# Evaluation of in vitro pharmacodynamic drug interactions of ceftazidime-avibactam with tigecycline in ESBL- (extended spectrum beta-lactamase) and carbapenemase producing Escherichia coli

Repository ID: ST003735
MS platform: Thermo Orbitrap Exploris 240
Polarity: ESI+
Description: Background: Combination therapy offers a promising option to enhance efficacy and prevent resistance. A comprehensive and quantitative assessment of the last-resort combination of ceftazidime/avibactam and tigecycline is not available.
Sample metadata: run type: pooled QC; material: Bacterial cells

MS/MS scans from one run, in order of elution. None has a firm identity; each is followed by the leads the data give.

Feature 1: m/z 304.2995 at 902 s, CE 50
58.0651 19 C3H8N+
60.0555 14
70.0650 100 C4H8N+
84.0446 7
91.0541 75 C7H7+
112.0872 9
116.0712 3
140.0817 3
175.1190 12
212.2364 16 C14H30N+ loss of C7H8
244.1313 2
245.1134 3
287.1358 9
304.2989 22 C21H38N+ precursor
Assignment: [M]+ of C21H38N; a weak lead is Benzododecinium, CCCCCCCCCCCC[N+](C)(C)Cc1ccccc1 or something close to it. This spectrum alone may not be enough to confirm it. (p = 0.50) The spectrum may be mixed.
Chance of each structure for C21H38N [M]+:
  Benzododecinium, CCCCCCCCCCCC[N+](C)(C)Cc1ccccc1 50%
  other 50%

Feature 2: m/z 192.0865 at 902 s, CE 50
45.9699 28
56.0496 34 C3H6N+
57.0333 35 C3H5O+
75.9374 27
85.9583 36
88.0394 45 C3H6NO2+
115.1573 34
124.1441 27
135.9303 27
146.0810 100 C6H12NO3+ loss of CH2O2
Assignment: Tentative composition C7H14NO5+. (p = 0.88)

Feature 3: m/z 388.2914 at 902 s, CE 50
56.0493 4
84.0806 100 C5H10N+
86.0966 5 C5H12N+
112.9622 3
129.1022 41 C6H13N2O+
130.0864 10 C6H12NO2+
147.1124 8 C6H15N2O2+
187.9529 4
197.1652 7 C11H21N2O+
260.1964 7 C12H26N3O3+
261.2360 4
316.2051 4
Assignment: Likely formula C18H37N5O4 ([M+H]+, ion C18H38N5O4+). (p = 0.99).
Chance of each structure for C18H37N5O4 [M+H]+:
  lysylleucyllysine, CC(C)CC(NC(=O)C(N)CCCCN)C(=O)NC(CCCCN)C(=O)O 13%
  leucyllysyllysine, CC(C)CC(N)C(=O)NC(CCCCN)C(=O)NC(CCCCN)C(=O)O 4%
  lysylisoleucyllysine, CCC(C)C(NC(=O)C(N)CCCCN)C(=O)NC(CCCCN)C(=O)O 4%
  other 79%

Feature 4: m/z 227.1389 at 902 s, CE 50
58.0651 41 C3H8N+
70.0652 82 C4H8N+
82.0651 65 C5H8N+
86.0964 54 C5H12N+
89.0227 31 C3H5O3+
104.8678 28
114.0540 32 C5H8NO2+
129.8759 27
153.1383 61 C9H17N2+ loss of C2H2O3
181.1345 100
210.1322 28
227.1395 31 C11H19N2O3+ precursor
Assignment: Likely formula C11H18N2O3 ([M+H]+, ion C11H19N2O3+). (p = 0.90)

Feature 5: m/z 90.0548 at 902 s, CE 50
44.0494 100 C2H6N+ loss of CH2O2
72.0808 2
90.0547 4 C3H8NO2+ precursor
Assignment: Likely formula C3H7NO2 ([M+H]+, ion C3H8NO2+). (p = 0.76).
Chance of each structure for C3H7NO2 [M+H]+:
  Alanine, CC(N)C(=O)O 34%
  other 66%

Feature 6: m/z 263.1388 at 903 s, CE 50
70.0650 100 C4H8N+
86.0965 6 C5H12N+
94.0682 3
97.8912 3
Assignment: Tentative composition C14H19N2O3+. (p = 0.65)

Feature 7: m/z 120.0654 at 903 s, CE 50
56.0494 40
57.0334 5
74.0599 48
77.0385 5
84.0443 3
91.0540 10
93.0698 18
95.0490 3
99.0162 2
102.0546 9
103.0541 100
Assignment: Composition C4H10NO3+; not identified further.

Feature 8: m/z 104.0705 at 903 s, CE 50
43.9762 3
56.0494 100 C3H6N+ loss of CH4O2
57.0333 4 C3H5O+ loss of CH5NO
58.0651 9 C3H8N+ loss of CH2O2
61.0105 47
69.0332 3
74.0600 5 C3H8NO+ loss of CH2O
87.0436 6 C4H7O2+ loss of NH3
87.0992 3
104.0707 10 C4H10NO2+ precursor
Assignment: Likely formula C4H9NO2 ([M+H]+, ion C4H10NO2+). (p = 0.86).
Chance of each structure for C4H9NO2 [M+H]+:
  (3-aminooxetan-3-yl)methanol, NC1(CO)COC1 11%
  other 89%

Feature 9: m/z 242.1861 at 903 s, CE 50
56.9885 16
69.0697 21 C5H9+
84.0807 83 C5H10N+
85.0395 20 C3H5N2O+
86.0965 53 C5H12N+
113.0349 21 C4H5N2O2+
113.1078 17 C6H13N2+
129.1004 18
141.1024 43 C7H13N2O+
152.8856 18
196.0600 23
197.1657 23
225.1604 100 C12H21N2O2+ loss of NH3
Assignment: Likely formula C12H23N3O2 ([M+H]+, ion C12H24N3O2+). (p = 0.73).
Chance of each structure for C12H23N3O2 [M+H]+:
  3-(4-aminobutyl)-6-(2-methylpropyl)piperazine-2,5-dione, CC(C)CC1NC(=O)C(CCCCN)NC1=O 23%
  3-(4-aminobutyl)-6-[(2S)-butan-2-yl]piperazine-2,5-dione, CCC(C)C1NC(=O)C(CCCCN)NC1=O (in silico) 4%
  other 73%

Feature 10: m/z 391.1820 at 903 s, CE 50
70.0651 21 C4H8N+
82.0649 29 C5H8N+
84.0445 29 C4H6NO+
84.0810 42 C5H10N+
128.0706 100 C6H10NO2+
173.0929 19 C7H13N2O3+
184.0611 10 C8H10NO4+
191.1022 23 C7H15N2O4+
312.1080 11 C14H18NO7+ loss of CH9N3O
Assignment: [M+H]+ of C15H26N4O8; a weak lead is CC(N)C(=O)NC(CCC(=O)O)C(=O)NC(CCCC(N)C(=O)O)C(=O)O or something close to it. (p = 0.50).
Chance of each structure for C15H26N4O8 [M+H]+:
  alanyl-gamma-glutamyl-meso-diaminopimelic acid, CC(N)C(=O)NC(CCC(=O)NC(CCCC(N)C(=O)O)C(=O)O)C(=O)O 8%
  CC(N)C(=O)NC(CCC(=O)O)C(=O)NC(CCCC(N)C(=O)O)C(=O)O 3%
  other 89%

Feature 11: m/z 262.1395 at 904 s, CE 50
60.0441 9 C2H6NO+
60.0555 11
70.0650 100 C4H8N+
84.0807 98 C5H10N+
245.1172 9
Assignment: [M+H]+ of C10H19N3O5; a weak lead is Alpha-Aspartyl-lysine, NCCCCC(NC(=O)C(N)CC(=O)O)C(=O)O or something close to it. (p = 0.68)

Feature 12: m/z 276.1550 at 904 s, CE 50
56.0494 2
84.0443 2
84.0807 100 C5H10N+
101.1072 2
129.1023 5 C6H13N2O+
Assignment: [M+H]+ of C11H21N3O5; a weak lead is lysylglutamic acid, NCCCCC(N)C(=O)NC(CCC(=O)O)C(=O)O or something close to it. Likely class: Carboxylic acids and derivatives. (p = 0.54).
Chance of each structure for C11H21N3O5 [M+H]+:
  lysylglutamic acid, NCCCCC(N)C(=O)NC(CCC(=O)O)C(=O)O 54%
  gamma-Glutamyllysine, NCCCCC(NC(=O)CCC(N)C(=O)O)C(=O)O 3%
  other 43%

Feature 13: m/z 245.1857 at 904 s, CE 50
58.9170 3
69.0698 8 C5H9+
70.0650 25 C4H8N+
84.0808 3
86.0963 100 C5H12N+
98.0600 3
112.1121 4
120.0804 4
161.8612 3
203.9305 3
Assignment: [M+H]+ of C12H24N2O3; a weak lead is H-Leu-Ile-OH, CCC(C)C(NC(=O)C(N)CC(C)C)C(=O)O or something close to it. Likely class: Carboxylic acids and derivatives. (p = 0.57)

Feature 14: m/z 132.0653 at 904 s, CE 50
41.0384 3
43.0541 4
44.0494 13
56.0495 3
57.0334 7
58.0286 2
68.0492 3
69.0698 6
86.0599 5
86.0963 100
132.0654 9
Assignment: Composition C5H10NO3+; not identified further. Some main peaks are unassigned, so the spectrum may be mixed. The spectrum may be mixed.

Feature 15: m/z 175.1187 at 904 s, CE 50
60.0555 29
70.0649 100 C4H8N+
71.0686 12
72.0805 15 C4H10N+
84.0808 16 C5H10N+ loss of CH5N3O2
112.0762 8
116.0703 11 C5H10NO2+ from *CCCC(N)C(=O)O
Assignment: Likely Arginine, NC(N)=NCCCC(N)C(=O)O (C6H14N4O2, [M+H]+). Likely class: Carboxylic acids and derivatives. (p = 0.80).
Chance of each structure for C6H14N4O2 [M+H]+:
  Arginine, NC(N)=NCCCC(N)C(=O)O 80%
  other 20%
